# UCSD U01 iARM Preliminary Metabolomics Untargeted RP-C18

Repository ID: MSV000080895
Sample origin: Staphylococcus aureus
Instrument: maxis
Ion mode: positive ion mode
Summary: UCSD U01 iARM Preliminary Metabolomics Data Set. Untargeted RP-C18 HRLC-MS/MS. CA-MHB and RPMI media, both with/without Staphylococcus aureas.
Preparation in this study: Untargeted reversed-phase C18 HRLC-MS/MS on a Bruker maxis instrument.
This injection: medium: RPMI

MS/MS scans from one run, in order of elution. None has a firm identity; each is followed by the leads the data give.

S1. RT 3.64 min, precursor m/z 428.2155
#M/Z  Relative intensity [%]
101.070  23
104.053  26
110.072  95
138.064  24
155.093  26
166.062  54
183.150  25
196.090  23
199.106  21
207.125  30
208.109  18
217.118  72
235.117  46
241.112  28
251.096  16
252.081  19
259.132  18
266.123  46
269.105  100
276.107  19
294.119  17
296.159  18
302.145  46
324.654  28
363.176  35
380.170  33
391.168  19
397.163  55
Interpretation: Fragments with one fitting formula: 101.070 C4H9N2O+. No formula scored well. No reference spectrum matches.

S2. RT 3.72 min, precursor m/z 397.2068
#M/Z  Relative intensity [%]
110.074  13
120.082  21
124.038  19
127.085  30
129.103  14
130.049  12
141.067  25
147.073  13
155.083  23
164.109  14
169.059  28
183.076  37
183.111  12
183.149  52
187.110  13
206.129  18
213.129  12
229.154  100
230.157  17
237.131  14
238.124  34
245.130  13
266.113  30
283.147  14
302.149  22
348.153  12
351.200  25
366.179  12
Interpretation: Likely formula C18H28N4O6 ([M+H]+, ion C18H29N4O6+). Class: Polypeptides. This scan alone may not settle the call.
Assigned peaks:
- 120.082 C8H10N+
- 127.085 C6H11N2O+
- 129.103 C6H13N2O+
- 141.067 C6H9N2O2+
- 155.083 C7H11N2O2+
- 164.109 C10H14NO+
- 183.076 C8H11N2O3+
- 183.111 C4H15N4O4+
- 183.149 C10H19N2O+
- 187.110 C8H15N2O3+
- 206.129 C11H16N3O+
- 213.129 C15H17O+
- 229.154 C11H21N2O3+
- 238.124 C16H16NO+
- 245.130 C14H17N2O2+
- 266.113 C12H16N3O4+
- 283.147 C17H19N2O2+
- 302.149 C16H20N3O3+ (C2H9NO3 lost)
- 348.153 C17H22N3O5+ (CH7NO lost)
- 351.200 C17H27N4O4+ (CH2O2 lost)
Ranked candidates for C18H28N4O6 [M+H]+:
- CCC(C)C(NC(=O)C1CCCN1C(=O)CNC(=O)C1CCC(=O)N1)C(=O)O (in silico), p=0.10
- CC(C)CC(NC(=O)C1CCCN1C(=O)CNC(=O)C1CCC(=O)N1)C(=O)O (in silico), p=0.05
- something else, p=0.85

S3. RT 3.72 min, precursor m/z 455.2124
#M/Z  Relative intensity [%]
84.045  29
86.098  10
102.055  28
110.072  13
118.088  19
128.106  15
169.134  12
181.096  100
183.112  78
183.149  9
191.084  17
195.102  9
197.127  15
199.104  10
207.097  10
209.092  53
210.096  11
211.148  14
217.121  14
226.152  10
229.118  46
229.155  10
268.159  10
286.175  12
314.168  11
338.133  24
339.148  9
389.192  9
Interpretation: Likely formula C20H30N4O8 ([M+H]+, ion C20H31N4O8+).
Assigned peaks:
- 84.045 C4H6NO+
- 86.098 C5H12N+
- 102.055 C4H8NO2+
- 110.072 C5H8N3+
- 118.088 C5H12NO2+
- 169.134 C9H17N2O+
- 181.096 C9H13N2O2+
- 183.112 C9H15N2O2+
- 183.149 C10H19N2O+
- 191.084 C10H11N2O2+
- 195.102 C11H15O3+
- 197.127 C5H17N4O4+
- 199.104 C4H15N4O5+
- 207.097 C7H15N2O5+
- 209.092 C10H13N2O3+
- 211.148 C16H19+
- 229.118 C10H17N2O4+
- 229.155 C11H21N2O3+
- 286.175 C13H24N3O4+
- 338.133 C15H20N3O6+
- 389.192 C17H29N2O8+ (C3H2N2 lost)
